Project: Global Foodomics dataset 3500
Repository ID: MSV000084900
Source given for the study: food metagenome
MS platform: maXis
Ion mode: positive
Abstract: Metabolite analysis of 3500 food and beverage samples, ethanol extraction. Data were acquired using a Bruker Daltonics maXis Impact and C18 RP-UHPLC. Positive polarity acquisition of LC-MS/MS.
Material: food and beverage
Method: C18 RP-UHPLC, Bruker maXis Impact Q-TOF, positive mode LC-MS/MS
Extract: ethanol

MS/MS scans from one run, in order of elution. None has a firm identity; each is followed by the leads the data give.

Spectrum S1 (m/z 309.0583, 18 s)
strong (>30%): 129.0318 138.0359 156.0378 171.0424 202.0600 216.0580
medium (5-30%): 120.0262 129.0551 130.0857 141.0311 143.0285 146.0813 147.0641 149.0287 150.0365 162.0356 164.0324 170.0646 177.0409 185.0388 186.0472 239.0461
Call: Small ions: 146.0813 C6H12NO3+, 129.0551 C6H9O3+.

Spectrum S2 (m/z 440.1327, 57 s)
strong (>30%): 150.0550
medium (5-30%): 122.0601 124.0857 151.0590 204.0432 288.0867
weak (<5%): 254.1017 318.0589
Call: Small ions: 122.0601 C7H8NO+. Ranked ion formulas (unconfirmed): C15H26N3O10S+, score 0.08.

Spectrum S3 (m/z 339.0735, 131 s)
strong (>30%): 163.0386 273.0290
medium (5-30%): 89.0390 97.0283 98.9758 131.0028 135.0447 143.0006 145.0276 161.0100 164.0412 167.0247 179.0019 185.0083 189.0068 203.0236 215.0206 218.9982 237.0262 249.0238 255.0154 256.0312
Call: Small ions: 97.0283 C5H5O2+, 89.0390 C7H5+.

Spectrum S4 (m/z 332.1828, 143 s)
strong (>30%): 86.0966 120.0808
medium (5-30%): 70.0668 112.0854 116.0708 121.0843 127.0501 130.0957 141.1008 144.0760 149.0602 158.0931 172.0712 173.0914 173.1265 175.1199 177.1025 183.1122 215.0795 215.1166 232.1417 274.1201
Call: Small ions: 173.0914 C7H13N2O3+, 172.0712 C6H10N3O3+, 127.0501 C5H7N2O2+, 120.0808 C8H10N+, 116.0708 C5H10NO2+, 86.0966 C5H12N+. Commonly read as 120.0808 (phenylalanine immonium), 86.0966 (leucine or isoleucine immonium), though other structures fit.

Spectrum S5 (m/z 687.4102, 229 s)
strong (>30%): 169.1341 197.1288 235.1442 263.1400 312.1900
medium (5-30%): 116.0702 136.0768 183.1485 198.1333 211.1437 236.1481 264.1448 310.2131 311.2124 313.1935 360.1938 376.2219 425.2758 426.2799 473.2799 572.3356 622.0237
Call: Likely formula C35H54N6O8 ([M+H]+, ion C35H55N6O8+). Likely class: Polypeptides.
Fragment ions: 116.0702 = C5H10NO2+; 169.1341 = C9H17N2O+; 183.1485 = C10H19N2O+; 197.1288 = C10H17N2O2+; 211.1437 = C11H19N2O2+; 235.1442 = C13H19N2O2+; 310.2131 = C16H28N3O3+; 311.2124 = C20H27N2O+; 425.2758 = C21H37N4O5+
Chance of each structure for C35H54N6O8 [M+H]+: 8% CC(C)CC(NC(=O)C(NC(=O)C(N)Cc1ccc(O)cc1)C(C)C)C(=O)N1CCCC1C(=O)NC(C(=O)N1CCCC1C(=O)O)C(C)C (in silico); 3% CCC(C)C(NC(=O)C(NC(=O)C(N)Cc1ccc(O)cc1)C(C)C)C(=O)N1CCCC1C(=O)NC(C(=O)N1CCCC1C(=O)O)C(C)C (in silico); 89% none of these
